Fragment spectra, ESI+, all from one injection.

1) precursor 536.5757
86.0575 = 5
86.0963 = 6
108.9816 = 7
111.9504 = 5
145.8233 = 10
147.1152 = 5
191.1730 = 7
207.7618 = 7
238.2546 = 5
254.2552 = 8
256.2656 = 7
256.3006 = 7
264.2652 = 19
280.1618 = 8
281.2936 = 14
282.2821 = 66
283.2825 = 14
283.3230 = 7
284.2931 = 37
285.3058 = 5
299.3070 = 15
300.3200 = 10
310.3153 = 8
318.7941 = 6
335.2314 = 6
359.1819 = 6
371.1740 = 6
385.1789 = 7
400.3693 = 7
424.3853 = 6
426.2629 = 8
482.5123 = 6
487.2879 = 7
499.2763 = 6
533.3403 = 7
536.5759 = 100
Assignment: Ion formula probably C36H74NO+. This scan alone may not settle the call. Eluted at 627 s.

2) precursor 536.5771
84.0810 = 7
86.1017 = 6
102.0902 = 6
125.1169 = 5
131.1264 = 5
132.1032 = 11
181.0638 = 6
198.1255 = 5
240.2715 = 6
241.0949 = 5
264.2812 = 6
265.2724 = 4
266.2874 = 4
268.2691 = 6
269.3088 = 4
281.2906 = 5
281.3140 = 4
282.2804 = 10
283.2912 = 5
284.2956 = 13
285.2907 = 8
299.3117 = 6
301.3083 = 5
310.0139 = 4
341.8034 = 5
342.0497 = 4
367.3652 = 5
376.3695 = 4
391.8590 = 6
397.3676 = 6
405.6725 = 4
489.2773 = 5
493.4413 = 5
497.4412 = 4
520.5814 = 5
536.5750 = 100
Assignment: Ion formula probably C36H74NO+. This scan alone may not settle the call. Eluted at 596 s.

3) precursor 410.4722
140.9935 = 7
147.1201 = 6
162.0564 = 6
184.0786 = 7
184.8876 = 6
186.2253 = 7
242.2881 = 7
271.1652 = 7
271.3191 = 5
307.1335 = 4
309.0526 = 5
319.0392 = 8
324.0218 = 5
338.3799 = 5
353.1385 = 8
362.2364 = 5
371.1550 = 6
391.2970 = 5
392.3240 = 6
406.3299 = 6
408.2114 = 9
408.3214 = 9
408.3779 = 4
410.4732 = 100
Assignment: Ion formula probably C28H60N+. This scan alone may not settle the call. Eluted at 642 s.

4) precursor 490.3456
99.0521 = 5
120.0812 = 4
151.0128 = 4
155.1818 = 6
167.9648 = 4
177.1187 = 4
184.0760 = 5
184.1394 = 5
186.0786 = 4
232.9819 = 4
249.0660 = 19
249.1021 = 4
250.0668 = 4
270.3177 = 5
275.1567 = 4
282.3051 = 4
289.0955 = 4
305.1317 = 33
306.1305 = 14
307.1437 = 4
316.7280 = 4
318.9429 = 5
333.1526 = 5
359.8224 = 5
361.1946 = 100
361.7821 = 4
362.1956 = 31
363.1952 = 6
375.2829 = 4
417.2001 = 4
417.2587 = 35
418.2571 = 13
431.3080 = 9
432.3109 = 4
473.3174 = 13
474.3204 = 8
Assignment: Ion formula probably C31H44N3O2+. This scan alone may not settle the call. Eluted at 586 s.

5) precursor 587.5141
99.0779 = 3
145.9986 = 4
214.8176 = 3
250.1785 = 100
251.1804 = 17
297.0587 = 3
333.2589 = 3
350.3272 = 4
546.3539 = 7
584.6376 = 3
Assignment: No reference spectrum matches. Formula candidates: C37H67N2O3+, score 0.48. Eluted at 615 s.

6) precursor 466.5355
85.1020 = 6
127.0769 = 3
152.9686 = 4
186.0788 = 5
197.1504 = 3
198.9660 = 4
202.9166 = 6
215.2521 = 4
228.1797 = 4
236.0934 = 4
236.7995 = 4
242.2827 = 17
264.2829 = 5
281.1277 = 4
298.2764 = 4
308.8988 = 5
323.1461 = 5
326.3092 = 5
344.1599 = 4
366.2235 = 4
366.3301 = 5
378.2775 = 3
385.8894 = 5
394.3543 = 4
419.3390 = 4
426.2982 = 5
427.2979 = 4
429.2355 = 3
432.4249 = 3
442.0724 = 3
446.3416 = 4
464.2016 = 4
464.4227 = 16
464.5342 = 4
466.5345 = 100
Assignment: Peaks explained: 242.2827 C16H36N+, 85.1020 C6H13+. Ion formula probably C32H68N+. Eluted at 589 s.

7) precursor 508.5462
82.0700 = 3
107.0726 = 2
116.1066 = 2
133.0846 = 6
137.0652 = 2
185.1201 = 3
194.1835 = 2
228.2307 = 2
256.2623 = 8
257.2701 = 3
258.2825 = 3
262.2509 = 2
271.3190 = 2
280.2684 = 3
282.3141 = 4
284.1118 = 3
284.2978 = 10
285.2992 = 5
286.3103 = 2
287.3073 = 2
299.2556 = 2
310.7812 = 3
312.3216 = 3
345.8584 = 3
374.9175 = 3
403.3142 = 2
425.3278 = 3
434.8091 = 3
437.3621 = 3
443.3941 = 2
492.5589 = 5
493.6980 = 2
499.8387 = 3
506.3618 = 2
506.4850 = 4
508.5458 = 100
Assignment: Ion formula probably C34H70NO+. This scan alone may not settle the call. Eluted at 633 s.

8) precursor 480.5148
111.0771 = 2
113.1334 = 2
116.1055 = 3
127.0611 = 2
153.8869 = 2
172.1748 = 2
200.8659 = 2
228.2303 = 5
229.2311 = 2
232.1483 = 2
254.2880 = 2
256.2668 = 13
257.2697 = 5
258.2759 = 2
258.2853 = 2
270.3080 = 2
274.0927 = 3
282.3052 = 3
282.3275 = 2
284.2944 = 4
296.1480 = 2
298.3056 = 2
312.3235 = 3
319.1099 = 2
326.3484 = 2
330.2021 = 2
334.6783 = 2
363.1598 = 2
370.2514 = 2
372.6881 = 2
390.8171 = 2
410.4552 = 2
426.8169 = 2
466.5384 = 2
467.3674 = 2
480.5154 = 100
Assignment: Ion formula probably C32H66NO+. This scan alone may not settle the call. Eluted at 645 s.

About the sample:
Organism listed for the study: Homo sapiens
MS platform: maXis
Preparation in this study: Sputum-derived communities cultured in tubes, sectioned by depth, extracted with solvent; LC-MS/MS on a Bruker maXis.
This injection: material: sputum culture section
Study: 3D WinCF Tubes
